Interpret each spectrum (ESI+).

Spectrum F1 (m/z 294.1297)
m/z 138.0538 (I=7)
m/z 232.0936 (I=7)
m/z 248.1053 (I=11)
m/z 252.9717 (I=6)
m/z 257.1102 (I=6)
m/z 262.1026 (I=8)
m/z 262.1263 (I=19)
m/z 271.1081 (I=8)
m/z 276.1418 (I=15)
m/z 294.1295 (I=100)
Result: Neutral losses: CH4O to 262.1026. By mass alone: 138.0538 C7H8NO2+. It comes off at 58 s.

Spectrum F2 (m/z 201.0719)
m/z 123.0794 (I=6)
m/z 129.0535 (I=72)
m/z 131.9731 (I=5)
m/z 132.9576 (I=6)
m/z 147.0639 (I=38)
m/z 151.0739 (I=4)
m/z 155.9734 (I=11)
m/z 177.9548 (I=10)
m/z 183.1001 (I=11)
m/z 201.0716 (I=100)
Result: By mass alone: 147.0639 C6H11O4+, 129.0535 C6H9O3+. It comes off at 62 s.

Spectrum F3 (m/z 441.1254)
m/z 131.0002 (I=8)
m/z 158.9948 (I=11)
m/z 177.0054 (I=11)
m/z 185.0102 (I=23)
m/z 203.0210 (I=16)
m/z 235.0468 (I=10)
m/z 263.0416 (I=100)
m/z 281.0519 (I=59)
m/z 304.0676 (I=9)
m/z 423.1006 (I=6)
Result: Likely metal adduct ion. Confidence 0.80. It comes off at 65 s.

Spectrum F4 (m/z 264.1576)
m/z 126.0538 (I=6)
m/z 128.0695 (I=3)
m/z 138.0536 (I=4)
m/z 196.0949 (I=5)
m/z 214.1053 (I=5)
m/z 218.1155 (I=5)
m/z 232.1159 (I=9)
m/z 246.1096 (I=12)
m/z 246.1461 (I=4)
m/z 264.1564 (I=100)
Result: Ion formula probably C15H22NO3+. Confidence 0.75. It comes off at 94 s.
Assigned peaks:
  126.0538 = C6H8NO2+
  128.0695 = C6H10NO2+
  138.0536 = C7H8NO2+
  196.0949 = C10H14NO3+ loss of C5H8
  218.1155 = C13H16NO2+ loss of C2H6O
  246.1461 = C15H20NO2+ loss of H2O
  264.1564 = C15H22NO3+ precursor

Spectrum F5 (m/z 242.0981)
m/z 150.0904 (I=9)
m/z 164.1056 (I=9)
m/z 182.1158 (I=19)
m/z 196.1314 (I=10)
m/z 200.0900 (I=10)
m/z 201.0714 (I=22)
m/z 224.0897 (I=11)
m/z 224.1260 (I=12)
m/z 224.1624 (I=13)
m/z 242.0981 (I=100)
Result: Ion formula C9H17NNaO5+; adduct and structure open. This ion alone may not settle the call. It comes off at 101 s.

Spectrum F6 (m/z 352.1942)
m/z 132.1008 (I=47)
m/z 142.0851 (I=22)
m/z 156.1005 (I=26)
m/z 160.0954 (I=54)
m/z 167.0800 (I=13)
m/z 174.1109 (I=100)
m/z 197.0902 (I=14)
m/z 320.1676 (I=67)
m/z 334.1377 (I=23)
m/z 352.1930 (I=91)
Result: Ion formula probably C15H30NO8+. Confidence 0.52. It comes off at 105 s.
Assigned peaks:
  132.1008 = C6H14NO2+
  142.0851 = C7H12NO2+
  156.1005 = C8H14NO2+
  160.0954 = C7H14NO3+
  174.1109 = C8H16NO3+
  320.1676 = C14H26NO7+ loss of CH4O
  352.1930 = C15H30NO8+ precursor

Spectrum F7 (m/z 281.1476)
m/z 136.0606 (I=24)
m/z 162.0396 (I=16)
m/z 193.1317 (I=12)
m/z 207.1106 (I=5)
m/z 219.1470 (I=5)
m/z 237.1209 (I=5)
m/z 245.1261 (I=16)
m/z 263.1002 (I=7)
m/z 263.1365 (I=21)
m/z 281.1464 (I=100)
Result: Ion formula probably C14H21N2O4+. Confidence 0.57. It comes off at 112 s.
Assigned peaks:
  193.1317 = C11H17N2O+ loss of C3H4O3
  207.1106 = C11H15N2O2+ loss of C3H6O2
  219.1470 = C13H19N2O+ loss of CH2O3
  237.1209 = C12H17N2O3+ loss of C2H4O
  245.1261 = C14H17N2O2+ loss of 2 H2O
  263.1365 = C14H19N2O3+ loss of H2O
  281.1464 = C14H21N2O4+ precursor

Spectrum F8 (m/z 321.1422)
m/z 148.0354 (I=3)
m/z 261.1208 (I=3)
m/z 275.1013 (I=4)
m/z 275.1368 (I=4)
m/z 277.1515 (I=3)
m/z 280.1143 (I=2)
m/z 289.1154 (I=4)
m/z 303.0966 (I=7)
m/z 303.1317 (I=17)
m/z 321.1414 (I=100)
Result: Ion formula probably C16H21N2O5+. Confidence 0.79. It comes off at 117 s.
Assigned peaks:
  261.1208 = C14H17N2O3+ loss of C2H4O2
  275.1368 = C15H19N2O3+ loss of CH2O2
  277.1515 = C15H21N2O3+ loss of CO2
  289.1154 = C15H17N2O4+ loss of CH4O
  303.1317 = C16H19N2O4+ loss of H2O
  321.1414 = C16H21N2O5+ precursor

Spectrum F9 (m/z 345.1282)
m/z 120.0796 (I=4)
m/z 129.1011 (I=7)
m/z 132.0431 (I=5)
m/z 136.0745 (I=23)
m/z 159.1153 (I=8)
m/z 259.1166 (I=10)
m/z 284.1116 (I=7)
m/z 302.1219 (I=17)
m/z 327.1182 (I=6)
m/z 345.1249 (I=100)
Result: Reads as calcium adduct ion (CaC11H26N2O6Na+). Confidence 0.54. It comes off at 121 s.

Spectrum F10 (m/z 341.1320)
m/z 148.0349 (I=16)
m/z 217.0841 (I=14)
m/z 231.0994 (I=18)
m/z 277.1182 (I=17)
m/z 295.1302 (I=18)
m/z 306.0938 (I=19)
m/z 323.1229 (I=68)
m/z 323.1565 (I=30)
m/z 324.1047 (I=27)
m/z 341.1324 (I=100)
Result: Ion formula C15H21N2O7+; adduct and structure open. Confidence 0.95. It comes off at 129 s.
Assigned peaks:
  217.0841 = C13H13O3+
  231.0994 = C14H15O3+
  306.0938 = C15H16NO6+ loss of H2O + NH3
  324.1047 = C15H18NO7+ loss of NH3
  341.1324 = C15H21N2O7+ precursor

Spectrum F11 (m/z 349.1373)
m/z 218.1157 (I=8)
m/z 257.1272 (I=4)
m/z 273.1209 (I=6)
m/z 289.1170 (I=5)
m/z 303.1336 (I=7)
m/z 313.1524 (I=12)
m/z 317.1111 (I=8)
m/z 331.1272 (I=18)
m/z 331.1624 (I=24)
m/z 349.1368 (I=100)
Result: Ion formula C17H21N2O6+; adduct and structure open. It comes off at 136 s.

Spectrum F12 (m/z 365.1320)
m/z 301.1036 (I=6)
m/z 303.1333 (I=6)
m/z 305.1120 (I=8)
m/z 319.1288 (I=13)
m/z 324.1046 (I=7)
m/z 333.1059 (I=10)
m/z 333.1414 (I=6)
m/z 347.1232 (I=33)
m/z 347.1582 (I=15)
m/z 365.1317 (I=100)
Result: Ion formula probably C17H21N2O7+. This scan alone may not settle the call. It comes off at 136 s.

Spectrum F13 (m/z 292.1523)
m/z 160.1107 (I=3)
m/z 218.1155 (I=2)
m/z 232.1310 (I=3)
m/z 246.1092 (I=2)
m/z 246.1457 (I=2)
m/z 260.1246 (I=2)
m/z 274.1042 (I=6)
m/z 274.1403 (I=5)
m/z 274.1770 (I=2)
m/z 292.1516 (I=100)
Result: Ion formula probably C16H22NO4+. This spectrum alone may not be enough to confirm it. It comes off at 180 s.

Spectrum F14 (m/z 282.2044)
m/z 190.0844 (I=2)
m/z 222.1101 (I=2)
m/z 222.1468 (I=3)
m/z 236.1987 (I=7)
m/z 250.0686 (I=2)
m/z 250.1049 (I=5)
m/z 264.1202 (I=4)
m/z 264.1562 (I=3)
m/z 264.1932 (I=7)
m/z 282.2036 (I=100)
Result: Ion formula C16H28NO3+; adduct and structure open. It comes off at 184 s.

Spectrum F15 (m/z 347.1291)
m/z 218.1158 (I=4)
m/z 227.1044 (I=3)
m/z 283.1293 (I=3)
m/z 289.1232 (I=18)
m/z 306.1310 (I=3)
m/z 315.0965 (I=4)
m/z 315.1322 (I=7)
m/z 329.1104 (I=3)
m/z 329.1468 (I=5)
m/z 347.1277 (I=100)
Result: Reads as calcium adduct ion (CaC13H27N2O4S+). Confidence 0.61. It comes off at 189 s.

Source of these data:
Listed for the study as a whole: Synechococcus, environmental samples
MS platform: Orbitrap Fusion
Preparation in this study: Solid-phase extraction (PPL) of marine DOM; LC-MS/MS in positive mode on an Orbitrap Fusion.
Material: algal extract diluted in marine DOM
Method: positive mode MS2, Orbitrap Fusion
Data set: DOM Interlab-LCMS 2021 - lab20
Keywords: DOM, Inter-Lab study
